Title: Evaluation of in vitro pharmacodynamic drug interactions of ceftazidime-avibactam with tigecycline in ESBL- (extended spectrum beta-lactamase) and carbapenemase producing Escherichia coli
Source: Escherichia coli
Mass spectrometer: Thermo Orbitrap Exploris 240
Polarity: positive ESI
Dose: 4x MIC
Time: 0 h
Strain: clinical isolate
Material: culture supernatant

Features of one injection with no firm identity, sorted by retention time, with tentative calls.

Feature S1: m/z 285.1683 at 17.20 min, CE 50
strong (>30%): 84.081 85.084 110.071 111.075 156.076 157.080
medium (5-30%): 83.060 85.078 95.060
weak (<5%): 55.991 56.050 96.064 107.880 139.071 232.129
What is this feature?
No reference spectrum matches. No confident formula. Small ions: 156.076 C6H10N3O2+, 110.071 C5H8N3+, 95.060 C5H7N2+, 84.081 C5H10N+, 83.060 C4H7N2+. Possible markers: 110.071 (histidine immonium), 84.081 (lysine or pipecolate immonium). The spectrum may be mixed.

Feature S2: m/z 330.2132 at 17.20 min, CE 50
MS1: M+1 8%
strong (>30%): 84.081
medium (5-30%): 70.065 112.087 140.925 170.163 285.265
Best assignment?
C14H28N5O4+; most likely C14H27N5O4 as [M+H]+. No structure assigned. This scan alone may not settle the call. Estimated probability 0.72.
Peak assignments: 70.065 C4H8N+; 84.081 C5H10N+; 112.087 C5H10N3+

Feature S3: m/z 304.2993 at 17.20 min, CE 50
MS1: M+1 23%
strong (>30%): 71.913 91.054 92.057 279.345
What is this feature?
Tentative composition C21H38N+. Much of the strong signal is not assigned to this ion.

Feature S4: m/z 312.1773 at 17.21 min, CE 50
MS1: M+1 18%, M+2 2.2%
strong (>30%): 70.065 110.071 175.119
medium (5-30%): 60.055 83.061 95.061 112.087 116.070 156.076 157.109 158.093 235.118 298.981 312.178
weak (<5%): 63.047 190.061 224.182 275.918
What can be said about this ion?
[M+H]+ of C12H21N7O3; a weak lead is arginylhistidine, N=C(N)NCCCC(N)C(=O)NC(Cc1cnc[nH]1)C(=O)O or something close to it. Estimated probability 0.51.
Ranked candidates for C12H21N7O3 [M+H]+: arginylhistidine, N=C(N)NCCCC(N)C(=O)NC(Cc1cnc[nH]1)C(=O)O: 32%; histidylarginine, NC(N)=NCCCC(NC(=O)C(N)Cc1cnc[nH]1)C(=O)O: 5%; other: 63%
Peak assignments: 70.065 C4H8N+; 83.061 C4H7N2+; 95.061 C5H7N2+; 110.071 C5H8N3+; 112.087 C5H10N3+; 116.070 C5H10NO2+; 156.076 C6H10N3O2+; 157.109 C6H13N4O+; 158.093 C6H12N3O2+; 175.119 C6H15N4O2+; 190.061 C9H8N3O2+; 312.178 precursor

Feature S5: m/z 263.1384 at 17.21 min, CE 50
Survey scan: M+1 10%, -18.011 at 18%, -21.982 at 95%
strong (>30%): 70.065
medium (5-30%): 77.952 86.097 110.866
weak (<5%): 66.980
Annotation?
Tentative composition C14H19N2O3+. This scan alone may not settle the call. Estimated probability 0.89.
Ranked candidates for C14H18N2O3 [M+H]+: Prolylyphenylalanine, O=C(O)C(Cc1ccccc1)NC(=O)C1CCCN1: 34%; other: 66%
Peak assignments: 70.065 C4H8N+; 86.097 C5H12N+

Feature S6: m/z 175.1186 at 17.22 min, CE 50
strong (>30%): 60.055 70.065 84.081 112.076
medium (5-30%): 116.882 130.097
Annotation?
[M+H]+ of C6H14N4O2, probably Arginine, NC(N)=NCCCC(N)C(=O)O. Likely class: Carboxylic acids and derivatives. Estimated probability 0.73. The spectrum may be mixed.
Ranked candidates for C6H14N4O2 [M+H]+: Arginine, NC(N)=NCCCC(N)C(=O)O: 73%; other: 27%
Peak assignments: 70.065 C4H8N+; 84.081 C5H10N+ (CH5N3O2 lost); 130.097 C5H12N3O+ (CH3NO lost)

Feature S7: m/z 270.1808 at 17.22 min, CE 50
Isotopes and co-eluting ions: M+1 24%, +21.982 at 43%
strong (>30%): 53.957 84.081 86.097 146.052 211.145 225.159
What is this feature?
Tentative composition C13H24N3O3+. Estimated probability 0.57.
Peak assignments: 84.081 C5H10N+; 86.097 C5H12N+; 225.159 C12H21N2O2+ (CH3NO lost)

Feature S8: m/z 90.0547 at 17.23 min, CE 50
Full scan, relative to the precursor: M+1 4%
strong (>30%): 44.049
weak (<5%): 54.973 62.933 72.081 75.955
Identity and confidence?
C3H8NO2+; most likely C3H7NO2 as [M+H]+. No structure assigned. Estimated probability 0.83.
Ranked candidates for C3H7NO2 [M+H]+: Sarcosine, CNCC(=O)O: 37%; other: 63%
Peak assignments: 44.049 C2H6N+ (CH2O2 lost)

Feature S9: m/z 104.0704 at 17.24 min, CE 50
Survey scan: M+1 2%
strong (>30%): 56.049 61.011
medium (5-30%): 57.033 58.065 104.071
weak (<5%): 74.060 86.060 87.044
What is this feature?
C4H10NO2+; most likely C4H9NO2 as [M+H]+. No structure assigned. Estimated probability 0.86.
Ranked candidates for C4H9NO2 [M+H]+: (3-aminooxetan-3-yl)methanol, NC1(CO)COC1: 11%; other: 89%
Peak assignments: 56.049 C3H6N+ (CH4O2 lost); 57.033 C3H5O+ (CH5NO lost); 58.065 C3H8N+ (CH2O2 lost); 104.071 precursor

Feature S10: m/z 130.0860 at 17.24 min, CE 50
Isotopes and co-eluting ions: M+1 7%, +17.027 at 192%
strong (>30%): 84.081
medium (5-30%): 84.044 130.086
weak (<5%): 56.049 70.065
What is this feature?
[M+H]+ of C6H11NO2; best candidate, uncertain: Pipecolic acid, O=C(O)C1CCCCN1. Likely class: Carboxylic acids and derivatives. Estimated probability 0.70.
Ranked candidates for C6H11NO2 [M+H]+: Pipecolic acid, O=C(O)C1CCCCN1: 70%; other: 30%
Peak assignments: 56.049 C3H6N+ (C3H6O2 lost); 84.044 C4H6NO+ (C2H6O lost); 84.081 C5H10N+ (CH2O2 lost); 130.086 precursor

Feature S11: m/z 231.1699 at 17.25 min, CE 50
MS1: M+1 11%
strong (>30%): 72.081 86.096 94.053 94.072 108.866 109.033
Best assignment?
Tentative composition C11H23N2O3+. Likely class: Carboxylic acids and derivatives. Estimated probability 0.52.
Ranked candidates for C11H22N2O3 [M+H]+: Valylleucine, CC(C)CC(NC(=O)C(N)C(C)C)C(=O)O: 20%; other: 80%
Peak assignments: 72.081 C4H10N+; 86.096 C5H12N+; 94.053 C5H6N2+•

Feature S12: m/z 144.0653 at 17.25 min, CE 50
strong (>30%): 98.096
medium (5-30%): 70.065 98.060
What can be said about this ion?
C6H10NO3+; most likely C6H9NO3 as [M+H]+. No structure assigned. Much of the strong signal is not assigned to this ion. The spectrum may be mixed.

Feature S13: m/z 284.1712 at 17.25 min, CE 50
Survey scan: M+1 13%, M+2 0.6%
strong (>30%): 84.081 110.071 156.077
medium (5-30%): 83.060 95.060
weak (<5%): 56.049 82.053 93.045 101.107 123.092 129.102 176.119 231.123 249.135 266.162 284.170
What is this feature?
Likely lysylhistidine, NCCCCC(N)C(=O)NC(Cc1cnc[nH]1)C(=O)O or a close isomer (C12H21N5O3, [M+H]+). Likely class: Carboxylic acids and derivatives. Estimated probability 0.72.
Ranked candidates for C12H21N5O3 [M+H]+: lysylhistidine, NCCCCC(N)C(=O)NC(Cc1cnc[nH]1)C(=O)O: 72%; other: 28%
Peak assignments: 83.060 C4H7N2+; 84.081 C5H10N+; 95.060 C5H7N2+; 110.071 C5H8N3+; 129.102 C6H13N2O+; 156.077 C6H10N3O2+; 284.170 precursor

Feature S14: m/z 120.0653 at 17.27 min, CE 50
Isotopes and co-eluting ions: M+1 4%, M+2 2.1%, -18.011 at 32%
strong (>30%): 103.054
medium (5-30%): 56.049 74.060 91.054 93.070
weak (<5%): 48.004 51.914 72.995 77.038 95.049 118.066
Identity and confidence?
The ion is C4H10NO3+.

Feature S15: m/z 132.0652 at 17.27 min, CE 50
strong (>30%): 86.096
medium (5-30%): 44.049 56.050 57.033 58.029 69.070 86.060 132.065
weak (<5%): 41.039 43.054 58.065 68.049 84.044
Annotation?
The ion is C5H10NO3+. Much of the strong signal is not assigned to this ion. The spectrum may be mixed.

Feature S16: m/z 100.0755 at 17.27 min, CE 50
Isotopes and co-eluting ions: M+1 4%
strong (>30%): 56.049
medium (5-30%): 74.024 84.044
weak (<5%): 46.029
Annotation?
C5H10NO+; most likely C5H9NO as [M+H]+. No structure assigned. Estimated probability 0.85.
Peak assignments: 46.029 CH4NO+ (C4H6 lost); 56.049 C3H6N+ (C2H4O lost); 84.044 C4H6NO+ (CH4 lost)

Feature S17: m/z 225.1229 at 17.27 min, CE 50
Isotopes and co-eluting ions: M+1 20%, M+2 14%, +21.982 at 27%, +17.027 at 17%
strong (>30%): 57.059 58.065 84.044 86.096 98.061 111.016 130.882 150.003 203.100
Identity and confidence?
Tentative composition C11H17N2O3+. Estimated probability 0.73.
Peak assignments: 58.065 C3H8N+; 84.044 C4H6NO+; 86.096 C5H12N+; 98.061 C5H8NO+

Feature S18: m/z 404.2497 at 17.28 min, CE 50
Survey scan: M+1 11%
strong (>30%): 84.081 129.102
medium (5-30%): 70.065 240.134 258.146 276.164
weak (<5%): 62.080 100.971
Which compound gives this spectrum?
[M+H]+ of C17H33N5O6; a weak lead is lysylglutamyllysine, NCCCCC(N)C(=O)NC(CCC(=O)O)C(=O)NC(CCCCN)C(=O)O or something close to it. Likely class: Polypeptides. Estimated probability 0.64.
Ranked candidates for C17H33N5O6 [M+H]+: lysylglutamyllysine, NCCCCC(N)C(=O)NC(CCC(=O)O)C(=O)NC(CCCCN)C(=O)O: 64%; glutamyllysyllysine, NCCCCC(NC(=O)C(CCCCN)NC(=O)C(N)CCC(=O)O)C(=O)O: 4%; other: 32%
Peak assignments: 70.065 C4H8N+; 84.081 C5H10N+; 129.102 C6H13N2O+; 240.134 C11H18N3O3+

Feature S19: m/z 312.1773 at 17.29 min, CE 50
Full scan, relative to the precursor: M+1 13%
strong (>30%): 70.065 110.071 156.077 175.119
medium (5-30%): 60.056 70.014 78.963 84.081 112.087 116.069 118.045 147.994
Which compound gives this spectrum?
[M+H]+ of C12H21N7O3; a weak lead is arginylhistidine, N=C(N)NCCCC(N)C(=O)NC(Cc1cnc[nH]1)C(=O)O or something close to it. Likely class: Carboxylic acids and derivatives. Estimated probability 0.50.
Ranked candidates for C12H21N7O3 [M+H]+: arginylhistidine, N=C(N)NCCCC(N)C(=O)NC(Cc1cnc[nH]1)C(=O)O: 32%; histidylarginine, NC(N)=NCCCC(NC(=O)C(N)Cc1cnc[nH]1)C(=O)O: 5%; other: 63%
Peak assignments: 70.065 C4H8N+; 84.081 C5H10N+; 110.071 C5H8N3+; 112.087 C5H10N3+; 156.077 C6H10N3O2+; 175.119 C6H15N4O2+

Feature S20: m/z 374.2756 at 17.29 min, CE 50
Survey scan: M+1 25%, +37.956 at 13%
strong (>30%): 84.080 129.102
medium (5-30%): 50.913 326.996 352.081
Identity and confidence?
Tentative composition C17H36N5O4+. Estimated probability 0.52.
Ranked candidates for C17H35N5O4 [M+H]+: lysylvalyllysine, CC(C)C(NC(=O)C(N)CCCCN)C(=O)NC(CCCCN)C(=O)O: 37%; other: 63%
Peak assignments: 84.080 C5H10N+; 129.102 C6H13N2O+

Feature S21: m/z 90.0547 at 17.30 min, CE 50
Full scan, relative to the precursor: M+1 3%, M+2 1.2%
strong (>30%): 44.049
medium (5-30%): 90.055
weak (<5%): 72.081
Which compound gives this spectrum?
[M+H]+ of C3H7NO2; best candidate, uncertain: Alanine, CC(N)C(=O)O. Estimated probability 0.51.
Ranked candidates for C3H7NO2 [M+H]+: Alanine, CC(N)C(=O)O: 51%; Sarcosine, CNCC(=O)O: 13%; other: 36%
Peak assignments: 44.049 C2H6N+ (CH2O2 lost); 90.055 precursor

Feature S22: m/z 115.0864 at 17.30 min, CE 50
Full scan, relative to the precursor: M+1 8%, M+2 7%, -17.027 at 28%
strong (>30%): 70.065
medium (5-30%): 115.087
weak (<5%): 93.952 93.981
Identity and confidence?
C5H11N2O+; most likely C5H10N2O as [M+H]+. No structure assigned. Likely class: Carboxylic acids and derivatives. Estimated probability 0.83.
Ranked candidates for C5H10N2O [M+H]+: prolinamide, NC(=O)C1CCCN1: 30%; other: 70%
Peak assignments: 70.065 C4H8N+ (CH3NO lost); 115.087 precursor

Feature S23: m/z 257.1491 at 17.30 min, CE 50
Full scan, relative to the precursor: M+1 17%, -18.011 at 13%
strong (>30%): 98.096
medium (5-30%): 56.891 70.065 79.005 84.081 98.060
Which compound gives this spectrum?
C12H21N2O4+; most likely C12H20N2O4 as [M+H]+. No structure assigned. Likely class: Carboxylic acids and derivatives. Estimated probability 0.74.
Ranked candidates for C12H20N2O4 [M+H]+: CCC(C)C(NC(=O)CN1CCCC1=O)C(=O)O: 10%; CC(C)CC(NC(=O)C1CCCN1C=O)C(=O)O (in silico): 6%; CCC(C)C(NC(=O)C1CCCN1C=O)C(=O)O (in silico): 5%; CC(C)CC(NC(=O)CN1CCCC1=O)C(=O)O: 3%; other: 76%
Peak assignments: 70.065 C4H8N+; 84.081 C5H10N+; 98.060 C5H8NO+; 98.096 C6H12N+

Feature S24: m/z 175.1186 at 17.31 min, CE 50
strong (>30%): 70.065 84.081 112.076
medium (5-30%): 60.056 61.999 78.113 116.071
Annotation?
[M+H]+ of C6H14N4O2; best candidate, uncertain: Arginine, NC(N)=NCCCC(N)C(=O)O. Likely class: Carboxylic acids and derivatives. This scan alone may not settle the call. Estimated probability 0.70. The spectrum may be mixed.
Ranked candidates for C6H14N4O2 [M+H]+: Arginine, NC(N)=NCCCC(N)C(=O)O: 70%; other: 30%
Peak assignments: 70.065 C4H8N+; 84.081 C5H10N+ (CH5N3O2 lost); 116.071 C5H10NO2+ (CH5N3 lost)

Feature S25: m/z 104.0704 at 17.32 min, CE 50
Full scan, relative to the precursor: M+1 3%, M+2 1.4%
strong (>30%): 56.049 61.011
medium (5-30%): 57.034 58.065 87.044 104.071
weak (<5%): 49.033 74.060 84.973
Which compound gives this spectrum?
C4H10NO2+; most likely C4H9NO2 as [M+H]+. No structure assigned. Estimated probability 0.86.
Ranked candidates for C4H9NO2 [M+H]+: (3-aminooxetan-3-yl)methanol, NC1(CO)COC1: 11%; other: 89%
Peak assignments: 56.049 C3H6N+ (CH4O2 lost); 57.034 C3H5O+ (CH5NO lost); 58.065 C3H8N+ (CH2O2 lost); 87.044 C4H7O2+ (NH3 lost); 104.071 precursor
